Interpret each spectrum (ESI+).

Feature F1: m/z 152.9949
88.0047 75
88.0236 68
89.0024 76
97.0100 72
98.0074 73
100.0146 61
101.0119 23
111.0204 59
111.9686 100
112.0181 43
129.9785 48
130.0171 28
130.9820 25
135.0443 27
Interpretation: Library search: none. No confident formula. RT = 1.7 min

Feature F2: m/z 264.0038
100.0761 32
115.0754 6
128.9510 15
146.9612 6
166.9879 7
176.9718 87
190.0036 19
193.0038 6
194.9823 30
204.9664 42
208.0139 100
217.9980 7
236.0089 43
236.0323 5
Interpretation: Likely inorganic or metal-containing ion. RT = 1.7 min

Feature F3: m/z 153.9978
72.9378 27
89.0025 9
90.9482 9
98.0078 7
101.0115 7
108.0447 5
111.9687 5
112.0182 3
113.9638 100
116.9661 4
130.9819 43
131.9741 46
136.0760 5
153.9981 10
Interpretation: Likely inorganic or metal-containing ion. RT = 1.5 min

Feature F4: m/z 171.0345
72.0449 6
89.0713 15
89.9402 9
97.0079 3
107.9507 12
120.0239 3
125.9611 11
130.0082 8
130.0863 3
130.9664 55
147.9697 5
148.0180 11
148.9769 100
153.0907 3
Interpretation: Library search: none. No confident formula. RT = 1.6 min

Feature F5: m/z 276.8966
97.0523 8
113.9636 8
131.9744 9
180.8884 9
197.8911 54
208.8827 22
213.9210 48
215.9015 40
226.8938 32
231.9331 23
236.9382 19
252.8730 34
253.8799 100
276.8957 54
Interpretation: Likely inorganic or metal-containing ion. RT = 1.7 min

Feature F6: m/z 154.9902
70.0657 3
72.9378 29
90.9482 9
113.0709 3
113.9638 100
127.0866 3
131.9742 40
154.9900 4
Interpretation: Likely inorganic or metal-containing ion. RT = 1.6 min

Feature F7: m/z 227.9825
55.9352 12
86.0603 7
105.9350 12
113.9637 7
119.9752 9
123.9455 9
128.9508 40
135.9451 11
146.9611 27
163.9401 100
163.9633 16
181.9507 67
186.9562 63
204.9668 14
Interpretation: Likely inorganic or metal-containing ion. RT = 1.6 min

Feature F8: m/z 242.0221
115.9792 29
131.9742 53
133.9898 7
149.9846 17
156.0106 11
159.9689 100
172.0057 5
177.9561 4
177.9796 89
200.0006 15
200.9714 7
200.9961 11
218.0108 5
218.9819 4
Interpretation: Likely inorganic or metal-containing ion. RT = 1.7 min

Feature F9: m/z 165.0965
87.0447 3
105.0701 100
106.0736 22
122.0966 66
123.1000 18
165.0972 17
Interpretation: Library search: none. No confident formula. RT = 1.7 min

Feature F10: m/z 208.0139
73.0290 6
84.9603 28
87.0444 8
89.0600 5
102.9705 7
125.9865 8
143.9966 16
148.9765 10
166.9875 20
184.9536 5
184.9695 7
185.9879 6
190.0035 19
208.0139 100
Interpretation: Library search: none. Tentative formulas, best first: C4H12KNO4P+ 0.08. Neutral losses: H2O to 190.0035, CH2O2 + H2O to 143.9966. Low-mass fragments fit 73.0290 C3H5O2+. RT = 1.6 min

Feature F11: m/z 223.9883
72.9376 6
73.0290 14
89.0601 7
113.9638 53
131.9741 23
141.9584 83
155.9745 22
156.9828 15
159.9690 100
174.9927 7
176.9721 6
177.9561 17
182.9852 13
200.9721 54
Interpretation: Likely inorganic or metal-containing ion. RT = 1.7 min

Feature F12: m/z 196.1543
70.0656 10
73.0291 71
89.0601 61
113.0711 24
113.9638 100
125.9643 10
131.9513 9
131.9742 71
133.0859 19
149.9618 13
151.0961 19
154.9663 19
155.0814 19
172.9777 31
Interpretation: Ion formula probably C8H22NO4+. This spectrum alone may not be enough to confirm it. Some main peaks are unassigned, so the spectrum may be mixed. RT = 1.6 min

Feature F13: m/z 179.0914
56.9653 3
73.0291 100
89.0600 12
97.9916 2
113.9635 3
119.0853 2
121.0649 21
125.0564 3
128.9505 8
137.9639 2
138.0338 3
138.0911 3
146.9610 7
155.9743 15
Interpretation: Ion formula probably C7H15O5+. RT = 1.8 min.
Structure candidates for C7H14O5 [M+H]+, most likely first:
2-[2-(2-hydroxyethoxy)ethoxy]ethyl formate, O=COCCOCCOCCO: 40%
none of these: 60%
Assigned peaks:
89.0600 C4H9O2+
73.0291 C3H5O2+

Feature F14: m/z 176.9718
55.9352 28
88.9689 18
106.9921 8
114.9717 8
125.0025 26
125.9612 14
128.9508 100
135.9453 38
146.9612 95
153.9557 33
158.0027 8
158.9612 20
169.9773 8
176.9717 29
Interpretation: Likely inorganic or metal-containing ion. RT = 1.6 min

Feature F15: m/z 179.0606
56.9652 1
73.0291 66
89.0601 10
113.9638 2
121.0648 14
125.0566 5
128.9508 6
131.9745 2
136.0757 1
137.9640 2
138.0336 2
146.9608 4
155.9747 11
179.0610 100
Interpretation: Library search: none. Tentative formulas, best first: C4H11N4O2S+ 0.13. Low-mass fragments fit 73.0291 C3H5O2+. RT = 1.5 min

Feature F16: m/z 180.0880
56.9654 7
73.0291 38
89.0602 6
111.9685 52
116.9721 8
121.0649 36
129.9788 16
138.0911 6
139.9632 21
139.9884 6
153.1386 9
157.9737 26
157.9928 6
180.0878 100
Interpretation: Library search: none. No confident formula. Low-mass fragments fit 121.0649 C8H9O+, 89.0602 C4H9O2+, 73.0291 C3H5O2+. RT = 1.6 min

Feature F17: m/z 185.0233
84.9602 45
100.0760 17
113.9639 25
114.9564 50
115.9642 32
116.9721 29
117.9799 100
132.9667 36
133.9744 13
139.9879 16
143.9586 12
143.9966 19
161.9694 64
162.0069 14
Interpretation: Likely inorganic or metal-containing ion. RT = 1.6 min

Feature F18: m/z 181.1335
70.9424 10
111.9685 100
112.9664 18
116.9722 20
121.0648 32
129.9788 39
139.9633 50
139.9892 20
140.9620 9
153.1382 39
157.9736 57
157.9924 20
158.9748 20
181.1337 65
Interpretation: Ion formula probably C10H17N2O+. Some main peaks are unassigned, so the spectrum may be mixed. RT = 1.6 min

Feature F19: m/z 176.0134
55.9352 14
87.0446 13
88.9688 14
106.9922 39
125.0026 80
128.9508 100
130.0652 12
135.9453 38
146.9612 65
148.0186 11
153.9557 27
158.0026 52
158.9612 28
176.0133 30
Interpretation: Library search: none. No confident formula. Neutral losses: H2O to 158.0026, CO to 148.0186. Low-mass fragments fit 87.0446 C4H7O2+. RT = 1.8 min

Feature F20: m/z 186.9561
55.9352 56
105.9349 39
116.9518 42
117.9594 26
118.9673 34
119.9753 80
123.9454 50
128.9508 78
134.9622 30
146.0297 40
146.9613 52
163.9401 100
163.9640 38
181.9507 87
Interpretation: Likely inorganic or metal-containing ion. RT = 1.5 min

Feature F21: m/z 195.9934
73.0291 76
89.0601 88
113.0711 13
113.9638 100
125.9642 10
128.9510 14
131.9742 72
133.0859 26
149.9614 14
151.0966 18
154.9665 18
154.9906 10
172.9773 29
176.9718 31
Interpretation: Likely inorganic or metal-containing ion. RT = 1.8 min

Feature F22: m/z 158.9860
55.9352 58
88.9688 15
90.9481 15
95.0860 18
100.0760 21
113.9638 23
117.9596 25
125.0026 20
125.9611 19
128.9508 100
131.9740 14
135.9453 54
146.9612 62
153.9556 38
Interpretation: Likely inorganic or metal-containing ion. RT = 1.5 min

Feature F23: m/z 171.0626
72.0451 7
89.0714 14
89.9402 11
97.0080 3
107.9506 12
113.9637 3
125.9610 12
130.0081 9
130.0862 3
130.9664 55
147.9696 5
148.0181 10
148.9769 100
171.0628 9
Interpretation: Ion formula probably C6H12NaO4+. This spectrum alone may not be enough to confirm it. Some main peaks are unassigned, so the spectrum may be mixed. RT = 1.8 min

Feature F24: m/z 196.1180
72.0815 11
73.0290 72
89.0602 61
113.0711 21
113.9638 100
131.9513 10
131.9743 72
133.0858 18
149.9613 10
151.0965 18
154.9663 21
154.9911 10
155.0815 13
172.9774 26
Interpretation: Composition C7H18NO5+; not identified further. Some main peaks are unassigned, so the spectrum may be mixed. RT = 1.7 min

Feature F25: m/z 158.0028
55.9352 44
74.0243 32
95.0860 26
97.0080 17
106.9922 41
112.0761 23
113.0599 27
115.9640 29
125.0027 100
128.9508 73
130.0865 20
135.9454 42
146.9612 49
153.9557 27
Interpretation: Likely iron adduct ion: FeC5H10O2+. RT = 1.6 min

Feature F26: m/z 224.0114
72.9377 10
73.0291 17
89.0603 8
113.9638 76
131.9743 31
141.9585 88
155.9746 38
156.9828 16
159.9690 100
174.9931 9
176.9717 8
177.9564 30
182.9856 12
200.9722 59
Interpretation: Likely inorganic or metal-containing ion. RT = 1.5 min

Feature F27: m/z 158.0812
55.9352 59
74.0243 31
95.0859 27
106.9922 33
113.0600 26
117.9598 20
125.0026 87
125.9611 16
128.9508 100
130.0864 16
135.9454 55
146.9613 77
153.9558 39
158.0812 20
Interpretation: Ion formula probably C7H12NO3+. Some main peaks are unassigned, so the spectrum may be mixed. RT = 1.6 min

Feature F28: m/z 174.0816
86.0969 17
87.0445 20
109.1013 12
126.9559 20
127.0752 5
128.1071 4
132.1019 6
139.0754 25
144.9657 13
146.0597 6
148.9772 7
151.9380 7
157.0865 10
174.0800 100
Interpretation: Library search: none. No confident formula. Low-mass fragments fit 128.1071 C7H14NO+, 109.1013 C8H13+, 86.0969 C5H12N+. RT = 1.6 min

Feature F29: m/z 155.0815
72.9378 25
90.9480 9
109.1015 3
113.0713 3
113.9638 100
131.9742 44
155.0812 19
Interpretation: Likely inorganic or metal-containing ion. This scan alone may not settle the call. RT = 1.5 min

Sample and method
Listed for the study as a whole: Maribacter ulvicola strain DSM 15366, Algoriphagus sp. PR1, Zobellia uliginosa, Labrenzia sp. 011
Preparation in this study: Cultures in marine broth; SPE extraction eluted with 20, 50 and 100% methanol; analysed by high-resolution ESI LC-MS/MS.
This injection: extract: SPE with methanol steps (20, 50, 100%); medium: marine broth
Study: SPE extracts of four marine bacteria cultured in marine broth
